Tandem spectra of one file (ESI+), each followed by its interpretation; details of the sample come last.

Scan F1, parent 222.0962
Small peaks (≤ 10 %): 84.0443 [C4H6NO+]
Mid-size peaks (10–30 %): 168.0629, 144.0664, 205.0973, 205.1405
Big peaks (> 30 %): 204.0872 [C8H14NO5+ loss of H2O], 186.0761 [C8H12NO4+ loss of 2 H2O], 126.0556 [C6H8NO2+ loss of C2H8O4], 138.0553 [C7H8NO2+ loss of CH8O4], 222.0971 [C8H16NO6+ precursor]
Call: Tentatively N-acetylglucosamine, CC(=O)NC1C(O)OC(CO)C(O)C1O or a related isomer (C8H15NO6, [M+H]+). Estimated probability 0.60. tR 20 s.

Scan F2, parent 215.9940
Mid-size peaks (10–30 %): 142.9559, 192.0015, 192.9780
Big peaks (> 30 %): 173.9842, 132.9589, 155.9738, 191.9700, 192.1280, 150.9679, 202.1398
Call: Likely inorganic or metal-containing ion. This scan alone may not settle the call. Estimated probability 0.78. tR 38 s.

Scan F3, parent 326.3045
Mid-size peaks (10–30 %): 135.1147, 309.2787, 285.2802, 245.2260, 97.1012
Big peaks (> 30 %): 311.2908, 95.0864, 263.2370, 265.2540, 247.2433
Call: Composition C20H40NO2+; not identified further. tR 90 s.

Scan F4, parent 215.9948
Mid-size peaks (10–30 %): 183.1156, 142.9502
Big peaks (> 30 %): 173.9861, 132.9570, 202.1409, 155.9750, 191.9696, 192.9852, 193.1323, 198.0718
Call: Likely inorganic or metal-containing ion. This scan alone may not settle the call. Estimated probability 0.78. tR 92 s.

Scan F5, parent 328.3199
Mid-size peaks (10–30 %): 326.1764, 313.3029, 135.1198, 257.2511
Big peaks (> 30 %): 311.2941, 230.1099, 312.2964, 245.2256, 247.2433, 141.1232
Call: Composition C20H42NO2+; not identified further. Much of the strong signal is not assigned to this ion. tR 94 s.

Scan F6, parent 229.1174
Small peaks (≤ 10 %): 116.0718, 133.0314, 213.0994, 206.1435, 140.0621, 185.1007
Mid-size peaks (10–30 %): 184.0947, 86.0976
Big peaks (> 30 %): 212.0906 [C10H14NO4+ loss of NH3], 229.1170 [C10H17N2O4+ precursor]
Call: Likely formula C10H16N2O4 ([M+H]+, ion C10H17N2O4+). Likely class: Carboxylic acids and derivatives. This scan alone may not settle the call. Estimated probability 0.92. tR 108 s.
Possible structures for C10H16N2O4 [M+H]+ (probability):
18% NC(=O)CCCC(=O)N1CCCC1C(=O)O (in silico)
82% none of these

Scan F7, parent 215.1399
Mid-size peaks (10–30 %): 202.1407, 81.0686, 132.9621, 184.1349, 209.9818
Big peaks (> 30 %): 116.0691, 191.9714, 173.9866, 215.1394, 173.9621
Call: Tentative composition C10H19N2O3+. This scan alone may not settle the call. Much of the strong signal is not assigned to this ion. tR 109 s.

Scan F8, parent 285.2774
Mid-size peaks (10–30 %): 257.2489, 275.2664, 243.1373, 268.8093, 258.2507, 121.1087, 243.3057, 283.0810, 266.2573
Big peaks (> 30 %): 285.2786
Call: Tentative composition C18H37O2+. This scan alone may not settle the call. tR 144 s.

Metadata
Species: Mus musculus
Acquired on: maXis
Preparation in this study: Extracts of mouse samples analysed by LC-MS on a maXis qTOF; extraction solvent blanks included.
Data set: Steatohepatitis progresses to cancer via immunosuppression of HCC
Keywords: HCC, NAFLD, NASH
Repository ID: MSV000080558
